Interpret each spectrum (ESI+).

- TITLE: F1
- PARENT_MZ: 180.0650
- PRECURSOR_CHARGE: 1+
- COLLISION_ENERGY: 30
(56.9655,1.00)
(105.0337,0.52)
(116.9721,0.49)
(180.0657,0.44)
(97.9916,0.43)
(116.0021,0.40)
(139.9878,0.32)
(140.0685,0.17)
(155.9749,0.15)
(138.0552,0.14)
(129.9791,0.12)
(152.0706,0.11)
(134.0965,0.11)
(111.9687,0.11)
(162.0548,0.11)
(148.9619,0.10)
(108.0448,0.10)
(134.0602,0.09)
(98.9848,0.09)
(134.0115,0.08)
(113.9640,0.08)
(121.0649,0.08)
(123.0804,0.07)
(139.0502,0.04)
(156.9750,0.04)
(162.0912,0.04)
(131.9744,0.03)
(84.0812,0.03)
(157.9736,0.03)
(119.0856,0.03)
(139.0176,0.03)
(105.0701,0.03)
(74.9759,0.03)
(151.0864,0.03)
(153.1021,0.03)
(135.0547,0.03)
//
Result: Best ion formula, uncertain: C9H10NO3+. Much of the strong signal is not assigned to this ion. The spectrum may be mixed. Observed at 10.4 min.

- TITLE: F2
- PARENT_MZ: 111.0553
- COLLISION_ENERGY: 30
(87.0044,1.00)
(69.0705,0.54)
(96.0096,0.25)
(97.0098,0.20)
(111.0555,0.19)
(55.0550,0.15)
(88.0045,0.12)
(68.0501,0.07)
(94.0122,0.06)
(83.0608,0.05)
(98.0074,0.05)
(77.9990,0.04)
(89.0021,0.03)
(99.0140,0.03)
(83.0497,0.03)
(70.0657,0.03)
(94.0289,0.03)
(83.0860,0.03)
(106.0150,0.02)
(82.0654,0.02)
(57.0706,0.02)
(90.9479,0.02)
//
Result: Best ion formula, uncertain: C5H7N2O+. Another ion of the same compound would help confirm this. Much of the strong signal is not assigned to this ion. The spectrum may be mixed. Observed at 10.6 min.

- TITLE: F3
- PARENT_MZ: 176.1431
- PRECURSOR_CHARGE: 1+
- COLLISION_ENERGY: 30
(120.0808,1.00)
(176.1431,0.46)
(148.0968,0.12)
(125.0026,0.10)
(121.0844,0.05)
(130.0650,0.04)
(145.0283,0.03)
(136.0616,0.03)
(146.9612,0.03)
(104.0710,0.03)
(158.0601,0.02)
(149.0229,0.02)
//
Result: Best ion formula, uncertain: C12H18N+. This spectrum alone may not be enough to confirm it. (p = 0.81). Observed at 10.6 min.
Annotated peaks: m/z 120.0808 C8H10N+ (loss of C4H8); m/z 176.1431 precursor

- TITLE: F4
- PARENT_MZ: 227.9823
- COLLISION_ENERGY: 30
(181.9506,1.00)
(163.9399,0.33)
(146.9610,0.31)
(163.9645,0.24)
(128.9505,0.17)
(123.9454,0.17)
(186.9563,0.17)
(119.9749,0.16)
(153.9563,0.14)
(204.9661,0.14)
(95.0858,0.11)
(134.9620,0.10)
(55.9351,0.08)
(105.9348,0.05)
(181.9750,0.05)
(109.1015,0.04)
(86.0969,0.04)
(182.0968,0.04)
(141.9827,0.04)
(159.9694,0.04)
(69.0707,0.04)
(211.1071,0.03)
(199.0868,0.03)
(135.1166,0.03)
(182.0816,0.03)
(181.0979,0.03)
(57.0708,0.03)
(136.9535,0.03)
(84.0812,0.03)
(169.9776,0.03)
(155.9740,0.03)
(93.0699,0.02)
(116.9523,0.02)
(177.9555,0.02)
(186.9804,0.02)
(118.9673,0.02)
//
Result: Reads as inorganic or metal-containing ion. (p = 0.80). Observed at 10.7 min.

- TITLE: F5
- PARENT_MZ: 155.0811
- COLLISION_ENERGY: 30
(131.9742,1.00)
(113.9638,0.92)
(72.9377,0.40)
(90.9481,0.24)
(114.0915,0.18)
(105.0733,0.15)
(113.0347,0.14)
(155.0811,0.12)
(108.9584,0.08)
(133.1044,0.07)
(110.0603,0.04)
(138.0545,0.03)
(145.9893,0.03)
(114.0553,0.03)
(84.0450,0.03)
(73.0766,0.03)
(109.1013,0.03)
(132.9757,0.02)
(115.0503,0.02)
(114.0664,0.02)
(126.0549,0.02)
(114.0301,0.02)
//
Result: Best ion formula, uncertain: C7H11N2O2+. Another ion of the same compound would help confirm this. Much of the strong signal is not assigned to this ion. The spectrum may be mixed. Observed at 10.8 min.

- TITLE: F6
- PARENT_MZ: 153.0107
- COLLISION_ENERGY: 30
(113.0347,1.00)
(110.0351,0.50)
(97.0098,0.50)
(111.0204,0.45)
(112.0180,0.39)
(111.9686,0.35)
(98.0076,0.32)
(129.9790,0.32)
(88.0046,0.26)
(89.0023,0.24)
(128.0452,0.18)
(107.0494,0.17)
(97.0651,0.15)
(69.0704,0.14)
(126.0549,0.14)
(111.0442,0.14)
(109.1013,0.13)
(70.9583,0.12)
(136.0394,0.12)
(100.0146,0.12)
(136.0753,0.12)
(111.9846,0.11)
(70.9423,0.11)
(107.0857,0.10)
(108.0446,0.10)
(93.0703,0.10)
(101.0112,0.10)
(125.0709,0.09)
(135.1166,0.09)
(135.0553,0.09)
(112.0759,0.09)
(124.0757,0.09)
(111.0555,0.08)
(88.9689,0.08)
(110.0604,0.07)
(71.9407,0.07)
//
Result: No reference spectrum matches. Formula: undetermined. The spectrum may be mixed. Observed at 10.8 min.

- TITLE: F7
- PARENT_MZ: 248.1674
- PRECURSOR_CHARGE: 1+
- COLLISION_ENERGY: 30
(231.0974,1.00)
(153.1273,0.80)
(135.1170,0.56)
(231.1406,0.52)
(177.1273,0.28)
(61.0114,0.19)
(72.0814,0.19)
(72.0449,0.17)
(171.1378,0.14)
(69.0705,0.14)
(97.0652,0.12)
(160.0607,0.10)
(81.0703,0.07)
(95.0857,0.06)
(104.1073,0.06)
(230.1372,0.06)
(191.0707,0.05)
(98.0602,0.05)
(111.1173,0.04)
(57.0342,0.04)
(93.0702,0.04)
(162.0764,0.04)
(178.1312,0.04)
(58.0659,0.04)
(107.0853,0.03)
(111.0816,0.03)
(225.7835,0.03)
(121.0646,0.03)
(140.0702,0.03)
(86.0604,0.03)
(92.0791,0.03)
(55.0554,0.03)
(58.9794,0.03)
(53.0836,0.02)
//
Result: The ion is C12H26NO2S+. Another ion of the same compound would help confirm this. (p = 0.96). Observed at 10.8 min.
Annotated peaks: m/z 61.0114 C2H5S+; m/z 69.0705 C5H9+; m/z 81.0703 C6H9+; m/z 95.0857 C7H11+; m/z 97.0652 C6H9O+; m/z 111.1173 C8H15+; m/z 135.1170 C10H15+; m/z 153.1273 C10H17O+ (loss of C2H9NOS); m/z 171.1378 C10H19O2+ (loss of C2H7NS)

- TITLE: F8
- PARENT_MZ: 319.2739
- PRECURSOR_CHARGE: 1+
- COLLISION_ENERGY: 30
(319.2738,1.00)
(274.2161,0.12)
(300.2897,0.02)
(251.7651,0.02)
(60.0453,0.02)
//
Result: Best ion formula, uncertain: C20H35N2O+. (p = 0.82). Observed at 10.8 min.
Annotated peaks: m/z 60.0453 C2H6NO+; m/z 274.2161 C18H28NO+ (loss of C2H7N); m/z 319.2738 precursor

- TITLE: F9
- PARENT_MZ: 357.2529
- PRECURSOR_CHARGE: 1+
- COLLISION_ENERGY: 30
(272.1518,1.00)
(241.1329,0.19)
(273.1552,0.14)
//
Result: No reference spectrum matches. Candidate ion formulas, none certain: C22H33N2O2+ (score 0.22, explains 33%). Observed at 11.0 min.

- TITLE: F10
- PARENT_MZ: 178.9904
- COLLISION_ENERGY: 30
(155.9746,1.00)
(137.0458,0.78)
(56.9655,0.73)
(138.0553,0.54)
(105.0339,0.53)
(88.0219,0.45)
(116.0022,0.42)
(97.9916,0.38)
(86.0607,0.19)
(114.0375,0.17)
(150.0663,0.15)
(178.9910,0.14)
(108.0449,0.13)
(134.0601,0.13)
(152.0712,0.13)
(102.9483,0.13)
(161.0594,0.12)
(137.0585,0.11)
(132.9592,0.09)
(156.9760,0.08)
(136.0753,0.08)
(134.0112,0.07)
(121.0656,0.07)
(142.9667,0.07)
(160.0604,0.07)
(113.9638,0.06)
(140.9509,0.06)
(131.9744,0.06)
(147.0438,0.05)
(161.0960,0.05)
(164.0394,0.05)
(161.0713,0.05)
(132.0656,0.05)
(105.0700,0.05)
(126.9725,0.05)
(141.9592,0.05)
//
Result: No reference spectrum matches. Formula: undetermined. The spectrum may be mixed. Observed at 11.0 min.

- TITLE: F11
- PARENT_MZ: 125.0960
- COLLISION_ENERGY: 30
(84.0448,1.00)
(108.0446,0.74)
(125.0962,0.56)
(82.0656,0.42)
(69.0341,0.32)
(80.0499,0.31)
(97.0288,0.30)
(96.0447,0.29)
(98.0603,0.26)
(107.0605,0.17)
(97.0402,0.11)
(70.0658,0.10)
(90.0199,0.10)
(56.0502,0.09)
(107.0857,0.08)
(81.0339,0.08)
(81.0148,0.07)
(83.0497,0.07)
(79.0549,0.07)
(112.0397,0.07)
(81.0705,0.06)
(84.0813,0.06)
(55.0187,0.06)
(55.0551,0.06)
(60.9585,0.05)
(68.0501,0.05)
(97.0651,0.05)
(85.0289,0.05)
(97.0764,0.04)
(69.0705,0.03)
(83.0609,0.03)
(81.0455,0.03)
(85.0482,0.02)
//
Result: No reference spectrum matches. Formula: undetermined. Mass differences fit C4H8 to 69.0341. By mass alone: 107.0857 C8H11+, 84.0813 C5H10N+, 83.0497 C5H7O+, 82.0656 C5H8N+, 81.0705 C6H9+, 81.0339 C5H5O+, 80.0499 C5H6N+, 79.0549 C6H7+, 70.0658 C4H8N+, 69.0341 C4H5O+, 68.0501 C4H6N+, 56.0502 C3H6N+. The spectrum may be mixed. Observed at 11.0 min.

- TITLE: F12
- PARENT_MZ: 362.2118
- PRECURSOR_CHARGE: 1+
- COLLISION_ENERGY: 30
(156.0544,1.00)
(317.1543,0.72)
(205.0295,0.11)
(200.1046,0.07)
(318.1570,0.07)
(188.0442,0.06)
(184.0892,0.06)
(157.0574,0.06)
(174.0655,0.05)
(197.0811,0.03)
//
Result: Ion C19H33NNaO2S+, likely [M+Na]+ of C19H33NO2S; structure open. Another ion of the same compound would help confirm this. (p = 0.80). Observed at 11.1 min.
Annotated peaks: m/z 200.1046 C11H15NNaO+; m/z 205.0295 C9H10NaO2S+; m/z 317.1543 C17H26NaO2S+ (loss of C2H7N)

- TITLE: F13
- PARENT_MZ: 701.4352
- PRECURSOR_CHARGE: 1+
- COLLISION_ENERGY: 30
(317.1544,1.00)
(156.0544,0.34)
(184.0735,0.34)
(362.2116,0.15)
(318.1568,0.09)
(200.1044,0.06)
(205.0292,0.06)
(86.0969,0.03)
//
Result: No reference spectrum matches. Candidate ion formulas, none certain: C37H62N2NaO9+ (score 0.09, explains 100%). Observed at 11.2 min.

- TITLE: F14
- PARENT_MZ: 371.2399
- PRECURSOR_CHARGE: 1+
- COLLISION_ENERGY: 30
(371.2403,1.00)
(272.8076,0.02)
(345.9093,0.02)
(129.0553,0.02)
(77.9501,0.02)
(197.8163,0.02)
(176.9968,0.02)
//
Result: The ion is C18H36NaO6+. Another ion of the same compound would help confirm this. Observed at 11.2 min.

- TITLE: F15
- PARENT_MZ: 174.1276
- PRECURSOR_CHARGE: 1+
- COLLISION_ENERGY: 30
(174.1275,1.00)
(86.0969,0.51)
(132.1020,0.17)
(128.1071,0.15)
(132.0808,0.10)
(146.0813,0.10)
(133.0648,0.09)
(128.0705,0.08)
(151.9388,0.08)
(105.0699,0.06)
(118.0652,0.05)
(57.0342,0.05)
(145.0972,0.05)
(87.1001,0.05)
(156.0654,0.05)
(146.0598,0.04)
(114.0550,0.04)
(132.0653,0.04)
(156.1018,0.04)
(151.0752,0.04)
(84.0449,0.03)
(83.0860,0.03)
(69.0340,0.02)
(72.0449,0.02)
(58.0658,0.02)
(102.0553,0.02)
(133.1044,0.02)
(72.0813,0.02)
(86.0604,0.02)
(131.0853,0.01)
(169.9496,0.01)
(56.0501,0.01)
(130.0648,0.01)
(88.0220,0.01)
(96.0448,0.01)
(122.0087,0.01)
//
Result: Best ion formula, uncertain: C12H16N+. Observed at 11.2 min.

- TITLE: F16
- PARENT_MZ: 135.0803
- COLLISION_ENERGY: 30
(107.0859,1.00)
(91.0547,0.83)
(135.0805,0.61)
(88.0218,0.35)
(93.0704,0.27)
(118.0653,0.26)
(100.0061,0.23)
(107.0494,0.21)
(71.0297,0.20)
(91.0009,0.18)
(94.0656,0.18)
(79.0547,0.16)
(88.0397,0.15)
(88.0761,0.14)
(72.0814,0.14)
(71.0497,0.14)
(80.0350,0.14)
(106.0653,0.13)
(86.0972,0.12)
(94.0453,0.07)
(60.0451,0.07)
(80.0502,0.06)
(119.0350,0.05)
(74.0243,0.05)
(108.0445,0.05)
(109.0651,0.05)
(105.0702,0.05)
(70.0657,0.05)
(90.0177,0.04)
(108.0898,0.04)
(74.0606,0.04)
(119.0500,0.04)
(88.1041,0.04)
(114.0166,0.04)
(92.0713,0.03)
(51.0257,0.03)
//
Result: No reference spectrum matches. Formula: undetermined. Mass differences fit CO to 107.0859, C2H4 to 107.0494, C2H2O to 93.0704. By mass alone: 107.0859 C8H11+, 107.0494 C7H7O+, 106.0653 C7H8N+, 94.0656 C6H8N+, 93.0704 C7H9+, 91.0547 C7H7+, 86.0972 C5H12N+, 80.0502 C5H6N+, 79.0547 C6H7+, 72.0814 C4H10N+, 71.0497 C4H7O+. Often a marker: 91.0547 (benzyl or tropylium); isomers are possible. Observed at 11.2 min.

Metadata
Sample origin: Mus musculus
MS platform: Thermo Q Exactive Orbitrap
Study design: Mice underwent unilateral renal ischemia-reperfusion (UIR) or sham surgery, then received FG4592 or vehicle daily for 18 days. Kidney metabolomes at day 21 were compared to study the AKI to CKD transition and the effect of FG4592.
Treatment: unilateral ischemia-reperfusion (UIR)
Material: kidney
Strain: C57BL/6
Time: day 21 after surgery
Method: positive mode
Data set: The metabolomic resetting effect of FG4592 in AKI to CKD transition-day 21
